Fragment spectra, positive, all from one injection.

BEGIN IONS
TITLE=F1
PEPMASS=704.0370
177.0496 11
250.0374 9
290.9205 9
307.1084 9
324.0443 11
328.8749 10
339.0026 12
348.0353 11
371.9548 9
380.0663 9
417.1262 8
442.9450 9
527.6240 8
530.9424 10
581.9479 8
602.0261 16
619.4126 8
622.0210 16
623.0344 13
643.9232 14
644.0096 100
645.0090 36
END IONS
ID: Precursor loses C2H4O2 to 644.0096. Observed at 198 s.

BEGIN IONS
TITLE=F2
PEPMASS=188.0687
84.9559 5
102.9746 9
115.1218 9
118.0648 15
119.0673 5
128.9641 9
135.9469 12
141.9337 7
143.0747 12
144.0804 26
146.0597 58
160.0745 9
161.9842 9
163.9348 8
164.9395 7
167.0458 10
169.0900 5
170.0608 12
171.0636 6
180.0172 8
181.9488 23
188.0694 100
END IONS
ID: Fragments with one fitting formula: 144.0804 C10H10N+, 118.0648 C8H8N+. Observed at 54 s.

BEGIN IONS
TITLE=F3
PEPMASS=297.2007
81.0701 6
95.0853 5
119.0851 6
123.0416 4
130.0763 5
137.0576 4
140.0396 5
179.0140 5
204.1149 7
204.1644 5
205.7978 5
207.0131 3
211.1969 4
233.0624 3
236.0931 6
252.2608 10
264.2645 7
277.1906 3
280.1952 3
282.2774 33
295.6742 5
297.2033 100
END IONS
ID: Fragments with one fitting formula: 119.0851 C9H11+, 95.0853 C7H11+, 81.0701 C6H9+. Observed at 334 s.

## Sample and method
Species: Homo sapiens
MS platform: impact
Preparation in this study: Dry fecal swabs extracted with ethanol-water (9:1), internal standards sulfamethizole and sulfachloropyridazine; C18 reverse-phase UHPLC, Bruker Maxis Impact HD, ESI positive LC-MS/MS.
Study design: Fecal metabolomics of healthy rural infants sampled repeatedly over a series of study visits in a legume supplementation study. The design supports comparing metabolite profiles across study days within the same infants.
This injection: material: feces; time: day 18; method: C18 reverse phase, ESI positive, Maxis Impact HD; clinical group: healthy; extract: ethanol-water (9:1)
Study: Malawi Legume Study
Keywords: Stool, metabolomics
